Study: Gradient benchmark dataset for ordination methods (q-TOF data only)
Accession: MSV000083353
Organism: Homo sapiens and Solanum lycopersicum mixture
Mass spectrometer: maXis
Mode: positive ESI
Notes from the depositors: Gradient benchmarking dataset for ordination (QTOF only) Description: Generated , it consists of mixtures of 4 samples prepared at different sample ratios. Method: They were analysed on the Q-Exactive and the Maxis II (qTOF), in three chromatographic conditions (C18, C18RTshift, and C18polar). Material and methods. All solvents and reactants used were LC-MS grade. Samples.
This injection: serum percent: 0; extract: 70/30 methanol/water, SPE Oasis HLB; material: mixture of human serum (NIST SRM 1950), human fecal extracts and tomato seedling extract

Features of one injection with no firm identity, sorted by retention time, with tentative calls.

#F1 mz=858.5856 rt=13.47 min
147.1191	2
154.1578	2
209.1296	2
219.2091	2
239.1255	2
262.2559	17
263.2502	3
265.2527	2
280.2641	19	C18H34NO+
281.2661	4
337.2749	6	C21H37O3+
339.2896	100	C21H39O3+
340.2937	28
341.2932	4
360.1398	2
360.2349	11
361.2283	7
362.3031	2
364.9248	2
385.3116	2
404.3157	8	C25H42NO3+
405.3230	3
409.2535	2
422.2757	4	C20H40NO8+
422.3283	23	C25H44NO4+
423.3312	14	C22H47O7+
424.3358	2
434.2656	7	C21H41NO6P+
435.2736	5	C25H39O6+
680.4957	12
681.4899	4
682.5135	2
698.5104	34
699.5264	14
700.5183	6
858.5807	8	C46H85NO11P+ (precursor)
Interpretation: Tentatively CCCCCCCCC=CCCCCCCCC(=O)OCC(COP(=O)(O)OCCNC(=O)CCCC(=O)O)OC(=O)CCCCCCCC=CCCCCCCCC or a related isomer (C46H84NO11P, [M+H]+). Confidence 0.59.
Possible structures for C46H84NO11P [M+H]+ (probability): 0.59 CCCCCCCCC=CCCCCCCCC(=O)OCC(COP(=O)(O)OCCNC(=O)CCCC(=O)O)OC(=O)CCCCCCCC=CCCCCCCCC; 0.41 other

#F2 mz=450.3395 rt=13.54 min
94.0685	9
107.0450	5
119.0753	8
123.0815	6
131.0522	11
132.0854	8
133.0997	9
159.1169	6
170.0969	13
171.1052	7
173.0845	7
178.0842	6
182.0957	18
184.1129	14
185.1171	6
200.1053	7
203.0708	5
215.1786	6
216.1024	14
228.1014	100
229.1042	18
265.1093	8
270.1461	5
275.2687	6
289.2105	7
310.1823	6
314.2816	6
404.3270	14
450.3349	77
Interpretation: Fragments with one fitting formula: 170.0969 C12H12N+, 159.1169 C12H15+.

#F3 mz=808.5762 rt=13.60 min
184.0358	3
184.0732	100	C5H15NO4P+
185.0768	4
197.0811	2
238.2532	17	C16H32N+
239.2566	4
256.2601	8
296.2893	2
297.0613	3
298.2048	4
303.2259	3
313.2043	2
313.2728	37	C19H37O3+
314.2751	16
336.2261	6
363.3023	4	C20H44O3P+
380.3251	6
381.3145	6
395.2939	8
396.2892	3
398.3253	14	C23H44NO4+
399.3327	5
402.2728	3
410.2640	5
411.2690	3
414.2997	3
472.3620	2
480.9816	3
507.2874	3
630.4871	10	C35H69NO6P+
631.4645	4
648.4963	15	C35H71NO7P+
649.5035	7	C39H69O7+
650.3720	3
805.5833	4
808.5758	5	C42H83NO11P+ (precursor)
Interpretation: Tentative composition C42H83NO11P+. Confidence 0.59.

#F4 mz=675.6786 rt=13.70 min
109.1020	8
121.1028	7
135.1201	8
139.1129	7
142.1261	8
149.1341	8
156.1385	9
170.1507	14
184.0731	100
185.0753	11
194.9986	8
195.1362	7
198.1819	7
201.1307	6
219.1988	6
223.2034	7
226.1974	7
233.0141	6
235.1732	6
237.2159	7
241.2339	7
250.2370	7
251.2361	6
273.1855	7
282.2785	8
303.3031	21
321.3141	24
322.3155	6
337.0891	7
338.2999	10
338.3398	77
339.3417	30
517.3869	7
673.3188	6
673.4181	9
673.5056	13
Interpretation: Fragments with one fitting formula: 156.1385 C9H18NO+, 109.1020 C8H13+.

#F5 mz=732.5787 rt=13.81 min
121.0985	2
135.1173	5	C10H15+
147.1179	3
158.0809	6	C7H12NO3+
161.1315	4
163.1510	3
175.1492	3
184.0738	3
189.1283	2
201.1632	4
203.1434	3
203.1787	3
211.1505	5
213.1616	3
215.1803	9	C16H23+
217.1597	2
225.1639	3
229.1603	7
229.1942	4
231.1736	2
243.1743	2
243.2101	3
252.1571	3
257.1895	2
278.1744	3
297.2227	3
304.1886	4
318.2071	3
321.2570	10	C24H33+
322.2621	4
332.2249	3
339.2692	23	C24H35O+
340.2702	8
414.3011	100	C26H40NO3+
415.3043	26
416.3051	5
Interpretation: Likely formula C44H77NO7 ([M+H]+, ion C44H78NO7+). Confidence 0.87.
Possible structures for C44H77NO7 [M+H]+ (probability): 0.16 CCCCCCC(O)CCCCCCCCCCC(=O)OC1CCC2(C)C(CCC3C2CC(O)C2(C)C(C(C)CCC(=O)NCC(=O)O)CCC32)C1 (in silico); 0.84 other

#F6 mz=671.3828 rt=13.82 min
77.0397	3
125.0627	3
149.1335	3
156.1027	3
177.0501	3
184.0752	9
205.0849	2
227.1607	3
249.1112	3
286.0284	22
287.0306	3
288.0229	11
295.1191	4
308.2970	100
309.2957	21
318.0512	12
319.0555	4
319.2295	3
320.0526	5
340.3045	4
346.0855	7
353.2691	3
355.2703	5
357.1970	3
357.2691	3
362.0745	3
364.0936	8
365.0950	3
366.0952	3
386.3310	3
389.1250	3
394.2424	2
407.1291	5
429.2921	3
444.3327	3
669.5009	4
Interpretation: Tentative composition C38H56ClN2O6+.

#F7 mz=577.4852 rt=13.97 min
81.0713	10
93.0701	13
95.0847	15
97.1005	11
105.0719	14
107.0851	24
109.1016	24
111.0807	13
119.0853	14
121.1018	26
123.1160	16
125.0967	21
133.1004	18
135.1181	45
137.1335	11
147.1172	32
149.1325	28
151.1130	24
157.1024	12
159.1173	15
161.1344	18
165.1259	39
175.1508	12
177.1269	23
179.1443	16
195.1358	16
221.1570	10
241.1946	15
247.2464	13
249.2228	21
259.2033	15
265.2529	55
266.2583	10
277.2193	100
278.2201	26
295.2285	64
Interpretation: Tentative composition C36H65O5+.

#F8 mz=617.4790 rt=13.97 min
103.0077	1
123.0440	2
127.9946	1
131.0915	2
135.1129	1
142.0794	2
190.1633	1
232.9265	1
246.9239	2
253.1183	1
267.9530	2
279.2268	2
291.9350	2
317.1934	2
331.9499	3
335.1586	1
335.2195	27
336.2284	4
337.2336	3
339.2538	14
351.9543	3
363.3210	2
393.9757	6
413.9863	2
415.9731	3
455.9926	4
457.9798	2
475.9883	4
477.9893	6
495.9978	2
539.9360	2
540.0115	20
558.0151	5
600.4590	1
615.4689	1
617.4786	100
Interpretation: Fragments with one fitting formula: 135.1129 C5H15N2O2+, 123.0440 C7H7O2+.

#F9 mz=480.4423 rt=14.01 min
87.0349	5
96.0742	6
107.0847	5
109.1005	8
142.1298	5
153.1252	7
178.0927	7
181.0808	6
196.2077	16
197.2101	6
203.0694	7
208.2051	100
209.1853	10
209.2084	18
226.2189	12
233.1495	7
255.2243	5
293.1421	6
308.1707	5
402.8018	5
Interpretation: The ion is C30H58NO3+. A better scan would help confirm this.

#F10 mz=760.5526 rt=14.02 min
81.0729	1
105.0757	1
124.9987	1
147.1190	1
161.1367	2
165.0894	2
184.0739	100	C5H15NO4P+
185.0768	6
186.0808	2
189.1251	1
208.0630	1
225.2167	1
229.1634	1
299.2593	13	C18H35O3+
300.2593	5
346.3084	1
361.2428	1
364.3225	12	C23H42NO2+
365.3169	2
440.2861	3
464.2845	2
482.2820	2
617.4916	1
757.6400	1
758.5651	1
Interpretation: Tentative composition C41H79NO9P+. A better scan would help confirm this. Confidence 0.75.

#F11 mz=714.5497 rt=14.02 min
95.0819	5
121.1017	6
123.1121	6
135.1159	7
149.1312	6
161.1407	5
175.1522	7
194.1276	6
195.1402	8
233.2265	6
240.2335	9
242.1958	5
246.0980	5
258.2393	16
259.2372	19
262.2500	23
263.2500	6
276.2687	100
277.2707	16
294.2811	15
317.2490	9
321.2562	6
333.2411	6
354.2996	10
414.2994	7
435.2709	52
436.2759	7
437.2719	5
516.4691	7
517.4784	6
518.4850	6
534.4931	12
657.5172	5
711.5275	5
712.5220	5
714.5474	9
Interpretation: Tentative composition C40H76NO9+. A better scan would help confirm this.

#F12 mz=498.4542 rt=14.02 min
96.0817	1
97.1030	1
196.2065	24	C13H26N+
197.2070	3
208.2067	100	C14H26N+
209.2105	12
226.2169	14	C14H28NO+
227.2190	2
254.2517	1
283.1174	1
367.1655	1
462.4310	2
Interpretation: The ion is C30H60NO4+. A better scan would help confirm this. Confidence 0.97.

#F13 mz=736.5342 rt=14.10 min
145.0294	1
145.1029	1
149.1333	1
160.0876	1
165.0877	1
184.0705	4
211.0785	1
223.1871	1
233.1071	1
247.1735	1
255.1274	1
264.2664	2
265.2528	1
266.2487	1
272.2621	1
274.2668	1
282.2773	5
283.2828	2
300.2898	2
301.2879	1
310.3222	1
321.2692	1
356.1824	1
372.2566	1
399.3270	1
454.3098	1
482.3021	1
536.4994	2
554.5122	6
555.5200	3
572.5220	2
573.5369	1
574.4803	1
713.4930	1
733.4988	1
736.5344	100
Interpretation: Losses from the precursor: C6H10O5 to 574.4803. Fragments with one fitting formula: 149.1333 C11H17+.

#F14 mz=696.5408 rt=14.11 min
93.0725	3
107.0793	4
117.0896	4
149.1320	3
150.1336	3
175.1523	4
191.1838	3
215.1026	4
233.2274	6	C17H29+
245.2291	7
250.2542	15	C17H32N+
254.2458	4
262.2540	100	C18H32N+
263.2547	25
264.2329	4
264.2760	4
267.1162	3
268.2637	3
272.2603	5
280.2646	11	C18H34NO+
300.2862	3
339.1510	3
516.4706	9
517.4867	11	C34H63NO2+•
518.4881	6
522.5319	9
524.5094	3
552.5477	6
553.5419	11
554.5396	4
608.4308	3
622.0312	12
693.5432	7
693.6196	3
694.5326	6
696.5397	10
Interpretation: Likely formula C40H73NO8 ([M+H]+, ion C40H74NO8+). Class: Sphingolipids. A better scan would help confirm this. Confidence 0.83.

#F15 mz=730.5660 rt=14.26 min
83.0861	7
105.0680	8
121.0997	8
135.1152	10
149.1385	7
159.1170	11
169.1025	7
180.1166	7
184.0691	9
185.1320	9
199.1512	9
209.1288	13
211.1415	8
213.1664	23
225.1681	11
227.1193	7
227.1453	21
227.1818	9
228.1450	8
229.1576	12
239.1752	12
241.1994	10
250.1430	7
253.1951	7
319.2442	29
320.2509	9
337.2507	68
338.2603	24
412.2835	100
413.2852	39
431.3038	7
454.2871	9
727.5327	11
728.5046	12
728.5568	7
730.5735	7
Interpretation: Tentative composition C44H76NO7+. A better scan would help confirm this.

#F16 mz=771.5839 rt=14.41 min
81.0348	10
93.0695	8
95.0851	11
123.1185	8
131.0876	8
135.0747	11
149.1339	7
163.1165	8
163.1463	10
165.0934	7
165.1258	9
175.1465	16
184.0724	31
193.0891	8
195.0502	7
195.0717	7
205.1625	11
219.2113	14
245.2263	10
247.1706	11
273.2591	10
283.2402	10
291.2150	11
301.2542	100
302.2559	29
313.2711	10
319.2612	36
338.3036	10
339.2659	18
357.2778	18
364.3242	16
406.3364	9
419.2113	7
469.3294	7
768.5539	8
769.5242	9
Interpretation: Fragments with one fitting formula: 95.0851 C7H11+, 93.0695 C7H9+.
